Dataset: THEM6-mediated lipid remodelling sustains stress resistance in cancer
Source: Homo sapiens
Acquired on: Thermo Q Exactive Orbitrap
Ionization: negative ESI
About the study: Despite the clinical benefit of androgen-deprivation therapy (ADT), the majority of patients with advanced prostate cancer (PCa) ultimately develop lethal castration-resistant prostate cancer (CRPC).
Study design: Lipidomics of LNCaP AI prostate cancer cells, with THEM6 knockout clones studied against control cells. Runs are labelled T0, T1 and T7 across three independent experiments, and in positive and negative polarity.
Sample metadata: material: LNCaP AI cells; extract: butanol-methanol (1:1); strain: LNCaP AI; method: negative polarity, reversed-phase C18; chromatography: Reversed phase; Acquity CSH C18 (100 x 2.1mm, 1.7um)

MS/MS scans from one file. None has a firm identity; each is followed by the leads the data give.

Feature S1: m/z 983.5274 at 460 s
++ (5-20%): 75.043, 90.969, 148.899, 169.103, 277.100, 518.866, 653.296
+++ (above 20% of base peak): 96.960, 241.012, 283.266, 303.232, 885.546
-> Precursor loses H3PO4 to 885.546.

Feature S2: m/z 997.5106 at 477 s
++ (5-20%): 129.004, 191.823
+++ (above 20% of base peak): 78.959 [O3P-], 96.970 [H2O4P-], 139.841, 194.948, 537.930, 619.549, 693.607 [C43H81O6-], 791.406, 801.547
-> Best ion formula, uncertain: C47H83O18P2-. Confidence 0.66.

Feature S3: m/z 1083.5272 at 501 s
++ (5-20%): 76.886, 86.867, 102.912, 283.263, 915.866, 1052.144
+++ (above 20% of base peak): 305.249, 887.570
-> Best ion formula, uncertain: C50H83O25-.

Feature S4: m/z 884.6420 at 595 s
++ (5-20%): 103.039, 124.037, 268.139, 309.281 [C20H37O2-], 350.425, 369.828, 443.255, 475.288, 786.749
+++ (above 20% of base peak): 78.959 [O3P-], 96.970 [H2O4P-], 279.234 [C18H31O2-], 281.250 [C18H33O2-], 307.264 [C20H35O2-]
-> Best ion formula, uncertain: C49H91NO10P-. Confidence 0.77.

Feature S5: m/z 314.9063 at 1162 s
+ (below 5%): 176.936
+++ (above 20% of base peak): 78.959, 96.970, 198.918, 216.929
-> Likely inorganic or metal-containing ion. Confidence 0.80.
